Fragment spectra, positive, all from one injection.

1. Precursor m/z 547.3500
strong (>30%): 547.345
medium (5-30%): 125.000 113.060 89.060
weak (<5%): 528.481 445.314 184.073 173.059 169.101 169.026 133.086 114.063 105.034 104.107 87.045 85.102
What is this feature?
Low-mass fragments fit 104.107 C5H14NO+, 89.060 C4H9O2+, 87.045 C4H7O2+, 85.102 C6H13+. Often a marker: 89.060 (polyethylene glycol unit); isomers are possible. No confident formula. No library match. Eluted at 15.0 min.

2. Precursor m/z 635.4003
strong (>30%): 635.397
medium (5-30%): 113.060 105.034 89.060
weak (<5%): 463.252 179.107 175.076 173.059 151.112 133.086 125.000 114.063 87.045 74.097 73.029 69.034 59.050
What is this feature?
[M+Na]+ of C30H60O12; best candidate, uncertain: CCCCCCCCCC(=O)OCCOCCOCCOCCOCCOCCOCCOCCOCCOCCO. This ion alone may not settle the call. Eluted at 14.9 min.
Assigned peaks: 635.397 = precursor; 463.252 = C20H40NaO10+; 179.107 = C11H15O2+; 175.076 = C11H11O2+; 151.112 = C10H15O+; 113.060 = C6H9O2+; 105.034 = C7H5O+; 89.060 = C4H9O2+; 87.045 = C4H7O2+; 73.029 = C3H5O2+; 69.034 = C4H5O+; 59.050 = C3H7O+

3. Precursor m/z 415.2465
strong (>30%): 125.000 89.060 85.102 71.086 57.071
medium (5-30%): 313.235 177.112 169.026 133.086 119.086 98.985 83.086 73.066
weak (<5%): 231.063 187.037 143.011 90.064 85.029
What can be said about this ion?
[M+H]+ of C18H39O8P; probably CCCCCCCCCCOCCOCCOCCOCCOP(=O)(O)O or a near isomer. Likely class: Organic phosphoric acids and derivatives. Eluted at 15.0 min.
Assigned peaks: 177.112 = C8H17O4+; 169.026 = C4H10O5P+; 125.000 = C2H6O4P+; 119.086 = C9H11+; 98.985 = H4O4P+; 89.060 = C4H9O2+; 85.102 = C6H13+; 85.029 = C4H5O2+; 83.086 = C6H11+; 73.066 = C4H9O+; 71.086 = C5H11+; 57.071 = C4H9+
Candidates for C18H39O8P [M+H]+, with the chance of each: CCCCCCCCCCOCCOCCOCCOCCOP(=O)(O)O (72%); something else (28%)

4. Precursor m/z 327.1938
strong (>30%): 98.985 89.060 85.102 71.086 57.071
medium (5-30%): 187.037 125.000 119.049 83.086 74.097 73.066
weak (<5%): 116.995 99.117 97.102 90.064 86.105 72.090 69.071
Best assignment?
[M+H]+ of C14H31O6P; probably 2-(2-decoxyethoxy)ethyl dihydrogen phosphate, CCCCCCCCCCOCCOCCOP(=O)(O)O or a near isomer. Likely class: Organic phosphoric acids and derivatives. Eluted at 15.0 min.
Assigned peaks: 187.037 = C4H12O6P+; 125.000 = C2H6O4P+; 119.049 = C8H7O+; 98.985 = H4O4P+; 89.060 = C4H9O2+; 85.102 = C6H13+; 83.086 = C6H11+; 73.066 = C4H9O+; 71.086 = C5H11+; 69.071 = C5H9+; 57.071 = C4H9+
Candidates for C14H31O6P [M+H]+, with the chance of each: 2-(2-decoxyethoxy)ethyl dihydrogen phosphate, CCCCCCCCCCOCCOCCOP(=O)(O)O (72%); something else (28%)

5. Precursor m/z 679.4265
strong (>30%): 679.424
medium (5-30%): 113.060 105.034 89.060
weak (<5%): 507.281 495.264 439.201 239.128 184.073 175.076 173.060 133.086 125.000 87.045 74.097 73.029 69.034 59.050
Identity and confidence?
[M+Na]+ of C32H64O13; best candidate, uncertain: CCCCCCCCCC(=O)OCCOCCOCCOCCOCCOCCOCCOCCOCCOCCOCCO. Likely class: Fatty Acyls. This ion alone may not settle the call. Eluted at 15.0 min.
Assigned peaks: 679.424 = precursor; 507.281 = C22H44NaO11+; 239.128 = C13H19O4+; 184.073 = C9H12O4+•; 175.076 = C11H11O2+; 173.060 = C11H9O2+; 113.060 = C6H9O2+; 105.034 = C7H5O+; 89.060 = C4H9O2+; 87.045 = C4H7O2+; 73.029 = C3H5O2+; 69.034 = C4H5O+; 59.050 = C3H7O+

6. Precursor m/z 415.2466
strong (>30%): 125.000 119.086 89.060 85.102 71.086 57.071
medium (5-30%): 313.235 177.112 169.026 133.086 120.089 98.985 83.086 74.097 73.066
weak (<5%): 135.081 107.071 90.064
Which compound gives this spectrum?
[M+H]+ of C18H39O8P; probably CCCCCCCCCCOCCOCCOCCOCCOP(=O)(O)O or a near isomer. Likely class: Organic phosphoric acids and derivatives. Eluted at 14.9 min.
Assigned peaks: 177.112 = C8H17O4+; 169.026 = C4H10O5P+; 125.000 = C2H6O4P+; 119.086 = C9H11+; 98.985 = H4O4P+; 89.060 = C4H9O2+; 85.102 = C6H13+; 83.086 = C6H11+; 73.066 = C4H9O+; 71.086 = C5H11+; 57.071 = C4H9+
Candidates for C18H39O8P [M+H]+, with the chance of each: CCCCCCCCCCOCCOCCOCCOCCOP(=O)(O)O (72%); something else (28%)

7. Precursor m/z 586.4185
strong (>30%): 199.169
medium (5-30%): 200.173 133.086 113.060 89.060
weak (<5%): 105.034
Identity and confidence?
[M+NH4]+ of C28H56O11, probably CCCCCCCCCC(=O)OCCOCCOCCOCCOCCOCCOCCOCCOCCO. Likely class: Fatty Acyls. Eluted at 15.0 min.
Assigned peaks: 199.169 = C12H23O2+ from *CCOC(=O)CCCCCCCCC; 113.060 = C6H9O2+; 89.060 = C4H9O2+ from *CCOCCO
Candidates for C28H56O11 [M+NH4]+, with the chance of each: CCCCCCCCCC(=O)OCCOCCOCCOCCOCCOCCOCCOCCOCCO (71%); something else (29%)

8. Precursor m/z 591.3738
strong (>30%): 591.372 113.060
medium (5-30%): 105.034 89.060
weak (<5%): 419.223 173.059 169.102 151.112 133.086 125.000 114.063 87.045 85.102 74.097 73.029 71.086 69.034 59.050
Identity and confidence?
[M+Na]+ of C28H56O11; best candidate, uncertain: CCCCCCCCC(=O)OCCOCCOCCOCCOCCOCCOCCOCCOCCOC. This ion alone may not settle the call. Eluted at 14.9 min.
Assigned peaks: 591.372 = precursor; 169.102 = C13H13+; 151.112 = C10H15O+; 113.060 = C6H9O2+; 105.034 = C7H5O+; 89.060 = C4H9O2+; 87.045 = C4H7O2+; 85.102 = C6H13+; 73.029 = C3H5O2+; 69.034 = C4H5O+; 59.050 = C3H7O+

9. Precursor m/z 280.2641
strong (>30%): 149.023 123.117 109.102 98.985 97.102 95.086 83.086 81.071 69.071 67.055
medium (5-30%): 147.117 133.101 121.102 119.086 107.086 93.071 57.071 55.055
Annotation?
Composition C18H34NO+; not identified further. Likely class: Fatty Acyls. Eluted at 15.0 min.
Assigned peaks: 147.117 = C11H15+; 123.117 = C9H15+; 121.102 = C9H13+; 119.086 = C9H11+; 109.102 = C8H13+; 107.086 = C8H11+; 97.102 = C7H13+; 95.086 = C7H11+; 93.071 = C7H9+; 83.086 = C6H11+; 81.071 = C6H9+; 69.071 = C5H9+; 67.055 = C5H7+; 57.071 = C4H9+; 55.055 = C4H7+

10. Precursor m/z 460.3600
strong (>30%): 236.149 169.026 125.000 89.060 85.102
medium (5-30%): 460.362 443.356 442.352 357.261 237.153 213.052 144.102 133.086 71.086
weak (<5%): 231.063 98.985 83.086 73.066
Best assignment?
Neutral losses: H2O to 442.352. Low-mass fragments fit 89.060 C4H9O2+, 85.102 C6H13+, 71.086 C5H11+. Often a marker: 89.060 (polyethylene glycol unit); isomers are possible. No confident formula. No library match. Eluted at 15.1 min.

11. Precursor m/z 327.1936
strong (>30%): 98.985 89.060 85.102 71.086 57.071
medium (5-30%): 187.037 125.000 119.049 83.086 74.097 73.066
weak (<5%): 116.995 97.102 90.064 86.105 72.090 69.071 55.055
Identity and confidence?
[M+H]+ of C14H31O6P; probably 2-(2-decoxyethoxy)ethyl dihydrogen phosphate, CCCCCCCCCCOCCOCCOP(=O)(O)O or a near isomer. Likely class: Organic phosphoric acids and derivatives. Eluted at 15.1 min.
Assigned peaks: 187.037 = C4H12O6P+; 125.000 = C2H6O4P+; 119.049 = C8H7O+; 98.985 = H4O4P+; 97.102 = C7H13+; 89.060 = C4H9O2+; 85.102 = C6H13+; 83.086 = C6H11+; 73.066 = C4H9O+; 71.086 = C5H11+; 69.071 = C5H9+; 57.071 = C4H9+
Candidates for C14H31O6P [M+H]+, with the chance of each: 2-(2-decoxyethoxy)ethyl dihydrogen phosphate, CCCCCCCCCCOCCOCCOP(=O)(O)O (72%); something else (28%)

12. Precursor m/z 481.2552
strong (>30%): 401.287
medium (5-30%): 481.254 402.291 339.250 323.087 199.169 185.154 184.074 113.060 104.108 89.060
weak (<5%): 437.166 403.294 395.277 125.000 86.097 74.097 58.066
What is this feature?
Tentatively CCCCCCCCCCOCCOCCOCCOCCOCCOP(=O)(O)O or a related isomer (C20H43O9P, [M+Na]+). Likely class: Organic phosphoric acids and derivatives. Eluted at 15.0 min.
Assigned peaks: 481.254 = precursor; 401.287 = C20H42NaO6+ (loss of HPO3); 339.250 = C18H36NaO4+; 323.087 = C10H21NaO8P+; 199.169 = C12H23O2+; 185.154 = C11H21O2+; 184.074 = C9H12O4+•; 113.060 = C6H9O2+; 89.060 = C4H9O2+
Candidates for C20H43O9P [M+Na]+, with the chance of each: CCCCCCCCCCOCCOCCOCCOCCOCCOP(=O)(O)O (61%); something else (39%)

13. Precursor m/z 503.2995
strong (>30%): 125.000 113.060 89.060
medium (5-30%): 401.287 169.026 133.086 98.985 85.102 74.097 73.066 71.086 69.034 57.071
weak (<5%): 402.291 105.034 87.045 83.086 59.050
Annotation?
Tentatively CCCCCCCCCCOCCOCCOCCOCCOCCOCCOP(=O)(O)O or a related isomer (C22H47O10P, [M+H]+). This scan alone may not settle the call. Eluted at 15.0 min.
Assigned peaks: 169.026 = C4H10O5P+; 125.000 = C2H6O4P+; 113.060 = C6H9O2+; 98.985 = H4O4P+; 89.060 = C4H9O2+; 87.045 = C4H7O2+; 85.102 = C6H13+; 83.086 = C6H11+; 73.066 = C4H9O+; 71.086 = C5H11+; 69.034 = C4H5O+; 57.071 = C4H9+
Candidates for C22H47O10P [M+H]+, with the chance of each: CCCCCCCCCCOCCOCCOCCOCCOCCOCCOP(=O)(O)O (52%); something else (48%)

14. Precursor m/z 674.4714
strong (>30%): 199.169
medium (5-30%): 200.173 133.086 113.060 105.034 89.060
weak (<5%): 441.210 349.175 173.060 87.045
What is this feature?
[M+NH4]+ of C32H64O13, probably CCCCCCCCCC(=O)OCCOCCOCCOCCOCCOCCOCCOCCOCCOCCOCCO. Likely class: Fatty Acyls. Eluted at 15.0 min.
Assigned peaks: 199.169 = C12H23O2+ from *CCOC(=O)CCCCCCCCC; 113.060 = C6H9O2+; 105.034 = C7H5O+; 89.060 = C4H9O2+ from *CCOCCO
Candidates for C32H64O13 [M+NH4]+, with the chance of each: CCCCCCCCCC(=O)OCCOCCOCCOCCOCCOCCOCCOCCOCCOCCOCCO (73%); something else (27%)

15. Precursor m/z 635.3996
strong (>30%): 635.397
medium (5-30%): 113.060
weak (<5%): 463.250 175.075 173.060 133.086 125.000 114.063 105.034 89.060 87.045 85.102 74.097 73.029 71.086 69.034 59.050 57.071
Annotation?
[M+Na]+ of C30H60O12; best candidate, uncertain: CCCCCCCCCC(=O)OCCOCCOCCOCCOCCOCCOCCOCCOCCOCCO. Likely class: Fatty Acyls. This ion alone may not settle the call. Eluted at 15.0 min.
Assigned peaks: 635.397 = precursor; 175.075 = C11H11O2+; 173.060 = C11H9O2+; 113.060 = C6H9O2+; 105.034 = C7H5O+; 89.060 = C4H9O2+; 87.045 = C4H7O2+; 85.102 = C6H13+; 73.029 = C3H5O2+; 71.086 = C5H11+; 69.034 = C4H5O+; 59.050 = C3H7O+; 57.071 = C4H9+

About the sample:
Species: Theonella swinhoei
Instrument: Q Exactive
Study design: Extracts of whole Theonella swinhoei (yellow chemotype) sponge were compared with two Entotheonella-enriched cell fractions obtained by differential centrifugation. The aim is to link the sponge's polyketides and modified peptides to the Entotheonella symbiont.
Sample: strain: yellow chemotype
Project: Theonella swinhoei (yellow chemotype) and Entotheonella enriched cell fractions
